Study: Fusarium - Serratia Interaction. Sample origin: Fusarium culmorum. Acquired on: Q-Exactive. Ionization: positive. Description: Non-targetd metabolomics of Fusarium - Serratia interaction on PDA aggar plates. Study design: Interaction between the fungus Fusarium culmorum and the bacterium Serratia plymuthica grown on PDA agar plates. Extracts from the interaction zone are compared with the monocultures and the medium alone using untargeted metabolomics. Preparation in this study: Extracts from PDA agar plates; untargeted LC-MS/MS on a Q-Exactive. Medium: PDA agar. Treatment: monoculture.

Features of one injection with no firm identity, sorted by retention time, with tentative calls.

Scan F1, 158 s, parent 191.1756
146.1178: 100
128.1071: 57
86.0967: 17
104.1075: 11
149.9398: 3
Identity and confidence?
Ion C9H23N2O2+, likely [M+NH4]+ of C9H19NO2; structure open. Confidence 0.84.
Peaks: 86.0967: C5H12N+ (C4H11NO2 lost); 104.1075: C5H14NO+ (C4H9NO lost); 128.1071: C7H14NO+ (C2H9NO lost); 146.1178: C7H16NO2+ (C2H7N lost)
Structure candidates for C9H19NO2 [M+NH4]+, most likely first: N-(5-hydroxypentyl)butanamide, CCCC(=O)NCCCCCO: 0.43; not listed: 0.57

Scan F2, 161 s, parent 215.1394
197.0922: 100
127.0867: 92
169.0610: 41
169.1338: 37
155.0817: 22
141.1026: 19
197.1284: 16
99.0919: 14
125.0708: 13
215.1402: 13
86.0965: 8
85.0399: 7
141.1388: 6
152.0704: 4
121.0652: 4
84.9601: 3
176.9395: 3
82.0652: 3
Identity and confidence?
Ion C10H19N2O3+, likely [M+H]+ of C10H18N2O3; structure open. Confidence 0.97.
Peaks: 85.0399: C3H5N2O+ (C7H14O2 lost); 86.0965: C5H12N+ (C5H7NO3 lost); 99.0919: C5H11N2+ (C5H8O3 lost); 125.0708: C6H9N2O+ (C4H10O2 lost); 127.0867: C6H11N2O+ (C4H8O2 lost); 141.1026: C7H13N2O+ (C3H6O2 lost); 141.1388: C8H17N2+ (C2H2O3 lost); 152.0704: C8H10NO2+ (C2H9NO lost); 155.0817: C7H11N2O2+ (C3H8O lost); 169.1338: C9H17N2O+ (CH2O2 lost); 197.1284: C10H17N2O2+ (H2O lost); 215.1402: precursor

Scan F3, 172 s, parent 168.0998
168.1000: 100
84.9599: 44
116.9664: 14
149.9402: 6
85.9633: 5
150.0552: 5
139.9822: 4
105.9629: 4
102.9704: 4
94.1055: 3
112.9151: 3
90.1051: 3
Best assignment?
The ion is C7H15NNaO2+. This ion alone may not settle the call.

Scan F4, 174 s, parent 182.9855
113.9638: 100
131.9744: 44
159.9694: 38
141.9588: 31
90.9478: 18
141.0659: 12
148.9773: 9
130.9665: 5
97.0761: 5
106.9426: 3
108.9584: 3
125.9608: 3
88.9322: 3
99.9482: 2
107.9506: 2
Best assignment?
Likely inorganic or metal-containing ion. Confidence 0.80.

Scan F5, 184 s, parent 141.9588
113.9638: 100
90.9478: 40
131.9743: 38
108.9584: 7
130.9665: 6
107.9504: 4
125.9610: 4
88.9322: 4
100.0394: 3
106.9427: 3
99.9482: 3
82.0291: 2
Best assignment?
Likely inorganic or metal-containing ion. Confidence 0.80.

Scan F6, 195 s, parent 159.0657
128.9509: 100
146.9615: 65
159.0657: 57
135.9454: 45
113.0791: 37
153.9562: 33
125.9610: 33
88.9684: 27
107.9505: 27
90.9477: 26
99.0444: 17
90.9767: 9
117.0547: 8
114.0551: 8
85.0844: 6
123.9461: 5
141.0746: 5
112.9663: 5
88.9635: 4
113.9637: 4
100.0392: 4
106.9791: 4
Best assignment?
Likely inorganic or metal-containing ion. Confidence 0.80.

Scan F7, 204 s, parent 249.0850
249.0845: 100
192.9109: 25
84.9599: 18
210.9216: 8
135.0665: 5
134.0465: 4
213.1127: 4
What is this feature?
The ion is C10H14N2NaO4+. This ion alone may not settle the call.

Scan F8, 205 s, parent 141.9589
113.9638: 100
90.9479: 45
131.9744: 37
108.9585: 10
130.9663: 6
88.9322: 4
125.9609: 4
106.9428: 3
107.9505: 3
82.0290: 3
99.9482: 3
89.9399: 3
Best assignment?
Likely inorganic or metal-containing ion. Confidence 0.80.

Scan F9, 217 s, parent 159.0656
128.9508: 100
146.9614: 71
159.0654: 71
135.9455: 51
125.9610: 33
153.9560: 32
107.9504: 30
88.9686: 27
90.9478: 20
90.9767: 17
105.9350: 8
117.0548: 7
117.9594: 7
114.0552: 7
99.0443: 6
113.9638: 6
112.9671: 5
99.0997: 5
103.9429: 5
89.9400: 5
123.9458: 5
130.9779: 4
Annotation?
Likely inorganic or metal-containing ion. Confidence 0.80.

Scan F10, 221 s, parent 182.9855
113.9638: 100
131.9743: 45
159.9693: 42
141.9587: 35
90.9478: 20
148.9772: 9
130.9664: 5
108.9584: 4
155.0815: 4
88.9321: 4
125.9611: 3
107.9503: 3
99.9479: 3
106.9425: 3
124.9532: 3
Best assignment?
Reads as iron adduct ion (FeC5H7N2O2+). Confidence 0.91.

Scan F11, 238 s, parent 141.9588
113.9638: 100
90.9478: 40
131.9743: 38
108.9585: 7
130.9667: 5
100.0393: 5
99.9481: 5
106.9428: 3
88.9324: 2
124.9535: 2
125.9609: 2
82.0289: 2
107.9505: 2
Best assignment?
Likely inorganic or metal-containing ion. Confidence 0.80.

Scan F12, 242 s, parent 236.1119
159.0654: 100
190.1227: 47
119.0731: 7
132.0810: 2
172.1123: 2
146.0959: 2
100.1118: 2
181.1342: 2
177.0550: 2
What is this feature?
Likely triacetin, CC(=O)OCC(COC(C)=O)OC(C)=O (C9H14O6, [M+NH4]+). A better scan would help confirm this. Confidence 0.77.
Peaks: 159.0654: C7H11O4+ (C2H7NO2 lost)
Structure candidates for C9H14O6 [M+NH4]+, most likely first: triacetin, CC(=O)OCC(COC(C)=O)OC(C)=O: 0.77; 1,1-diacetyloxypropan-2-yl acetate, CC(=O)OC(C)C(OC(C)=O)OC(C)=O: 0.03; not listed: 0.20

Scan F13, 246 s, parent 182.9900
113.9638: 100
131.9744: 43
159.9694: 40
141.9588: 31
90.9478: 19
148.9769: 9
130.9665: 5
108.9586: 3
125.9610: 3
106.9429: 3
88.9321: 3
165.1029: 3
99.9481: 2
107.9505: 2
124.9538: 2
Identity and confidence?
Likely inorganic or metal-containing ion. Confidence 0.80.

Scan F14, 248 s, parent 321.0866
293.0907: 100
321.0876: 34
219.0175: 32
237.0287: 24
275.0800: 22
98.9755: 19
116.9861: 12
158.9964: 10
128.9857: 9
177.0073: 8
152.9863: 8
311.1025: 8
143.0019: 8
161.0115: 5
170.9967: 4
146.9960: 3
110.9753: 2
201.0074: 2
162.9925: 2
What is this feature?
Likely metal adduct ion. Confidence 0.86.

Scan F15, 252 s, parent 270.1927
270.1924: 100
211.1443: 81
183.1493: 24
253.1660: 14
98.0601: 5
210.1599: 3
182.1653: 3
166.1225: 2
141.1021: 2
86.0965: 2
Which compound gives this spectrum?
[M+H]+ of C12H23N5O2; a weak lead is cyclo(L-Leu-Arg), CC(C)CC1NC(=O)C(CCCNC(=N)N)NC1=O or something close to it. Confidence 0.51.
Peaks: 98.0601: C5H8NO+ (C7H16N4O lost); 183.1493: C10H19N2O+ (C2H5N3O lost); 211.1443: C11H19N2O2+ (CH5N3 lost); 253.1660: C12H21N4O2+ (NH3 lost); 270.1924: precursor
Structure candidates for C12H23N5O2 [M+H]+, most likely first: cyclo(L-Leu-Arg), CC(C)CC1NC(=O)C(CCCNC(=N)N)NC1=O: 0.36; CCC(C)C1NC(=O)C(CCCNC(=N)N)NC1=O (in silico): 0.08; not listed: 0.56

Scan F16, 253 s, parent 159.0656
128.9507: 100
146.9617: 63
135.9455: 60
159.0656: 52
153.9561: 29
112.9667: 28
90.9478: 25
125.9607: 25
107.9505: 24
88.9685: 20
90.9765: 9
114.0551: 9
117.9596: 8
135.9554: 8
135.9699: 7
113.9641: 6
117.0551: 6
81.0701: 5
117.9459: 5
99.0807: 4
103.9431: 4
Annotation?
Likely inorganic or metal-containing ion. Confidence 0.80.

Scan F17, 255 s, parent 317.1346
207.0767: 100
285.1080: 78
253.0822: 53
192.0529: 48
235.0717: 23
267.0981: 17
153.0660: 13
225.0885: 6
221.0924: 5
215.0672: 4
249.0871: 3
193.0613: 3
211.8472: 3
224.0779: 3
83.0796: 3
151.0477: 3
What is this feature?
Ion C13H21N2O7+, likely [M+H]+ of C13H20N2O7; structure open. Confidence 0.85.
Peaks: 153.0660: C7H9N2O2+ (C6H12O5 lost); 207.0767: C10H11N2O3+ (C3H10O4 lost); 221.0924: C11H13N2O3+ (C2H8O4 lost); 235.0717: C11H11N2O4+ (C2H10O3 lost); 253.0822: C11H13N2O5+ (C2H8O2 lost); 267.0981: C12H15N2O5+ (CH6O2 lost); 285.1080: C12H17N2O6+ (CH4O lost)
Structure candidates for C13H20N2O7 [M+H]+, most likely first: COC1OC(CO)C(O)C(OC)C1n1cc(C)c(=O)[nH]c1=O: 0.06; COC(OC)C1OC(CO)C(n2cc(C)c(=O)[nH]c2=O)C1O: 0.04; not listed: 0.90

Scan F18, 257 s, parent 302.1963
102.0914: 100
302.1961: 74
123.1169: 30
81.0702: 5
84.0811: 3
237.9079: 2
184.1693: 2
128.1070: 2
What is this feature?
[M+H]+ of C15H27NO5; best candidate, uncertain: CC1(C)CC(OC(=O)CCC(=O)O)CC(C)(C)N1CCO. Confidence 0.65.
Peaks: 81.0702: C6H9+; 102.0914: C5H12NO+; 123.1169: C9H15+ (C6H13NO5 lost); 302.1961: precursor
Structure candidates for C15H27NO5 [M+H]+, most likely first: CC1(C)CC(OC(=O)CCC(=O)O)CC(C)(C)N1CCO: 0.65; CC1(C)CC(O)CC(C)(C)N1CCOC(=O)CCC(=O)O: 0.05; CCON1C(C)(C)CC(OC(=O)CCC(=O)O)CC1(C)C: 0.04; CC(O)N1C(C)(C)CC(OC(=O)CCC(=O)O)CC1(C)C: 0.03; not listed: 0.23

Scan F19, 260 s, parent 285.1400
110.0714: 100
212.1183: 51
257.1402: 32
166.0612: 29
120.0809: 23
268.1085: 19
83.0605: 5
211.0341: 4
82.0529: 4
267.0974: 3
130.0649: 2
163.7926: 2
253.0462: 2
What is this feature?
Fragments with one fitting formula: 120.0809 C8H10N+, 110.0714 C5H8N3+. Possible markers: 120.0809 (phenylalanine immonium), 110.0714 (histidine immonium). No formula scored well. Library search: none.

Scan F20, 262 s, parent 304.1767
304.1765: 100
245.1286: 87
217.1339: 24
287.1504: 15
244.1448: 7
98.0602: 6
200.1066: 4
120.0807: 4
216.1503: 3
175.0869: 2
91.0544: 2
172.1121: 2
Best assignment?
Likely N=C(N)NCCCC1NC(=O)C(Cc2ccccc2)NC1=O or a close isomer (C15H21N5O2, [M+H]+). Class: Carboxylic acids and derivatives. Confidence 0.75.
Peaks: 98.0602: C5H8NO+; 120.0807: C8H10N+ (C7H12N4O2 lost); 200.1066: C13H14NO+ (C2H8N4O lost); 217.1339: C13H17N2O+ (C2H5N3O lost); 244.1448: C14H18N3O+ (CH4N2O lost); 245.1286: C14H17N2O2+ (CH5N3 lost); 287.1504: C15H19N4O2+ (NH3 lost); 304.1765: precursor
Structure candidates for C15H21N5O2 [M+H]+, most likely first: N=C(N)NCCCC1NC(=O)C(Cc2ccccc2)NC1=O: 0.75; not listed: 0.25

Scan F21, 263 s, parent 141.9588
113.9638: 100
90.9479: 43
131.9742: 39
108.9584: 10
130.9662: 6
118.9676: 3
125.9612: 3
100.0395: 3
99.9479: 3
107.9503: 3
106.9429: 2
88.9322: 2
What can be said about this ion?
Likely inorganic or metal-containing ion. Confidence 0.80.

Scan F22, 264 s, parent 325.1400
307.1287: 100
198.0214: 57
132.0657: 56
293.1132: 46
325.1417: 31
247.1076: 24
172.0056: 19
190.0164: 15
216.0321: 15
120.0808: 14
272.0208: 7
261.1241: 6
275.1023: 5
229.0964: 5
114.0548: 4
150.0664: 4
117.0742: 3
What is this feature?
Ion C15H21N2O6+, likely [M+H]+ of C15H20N2O6; structure open. Class: Carboxylic acids and derivatives. A better scan would help confirm this. Confidence 0.93.
Peaks: 120.0808: C8H10N+; 132.0657: C5H10NO3+ (C10H11NO3 lost); 229.0964: C13H13N2O2+ (C2H8O4 lost); 247.1076: C13H15N2O3+ (C2H6O3 lost); 261.1241: C14H17N2O3+ (CH2O2 + H2O lost); 275.1023: C14H15N2O4+ (CH6O2 lost); 293.1132: C14H17N2O5+ (CH4O lost); 307.1287: C15H19N2O5+ (H2O lost); 325.1417: precursor
Structure candidates for C15H20N2O6 [M+H]+, most likely first: COC(=O)CC(O)C(N)C(=O)NC(Cc1ccccc1)C(=O)O (in silico): 0.15; not listed: 0.85
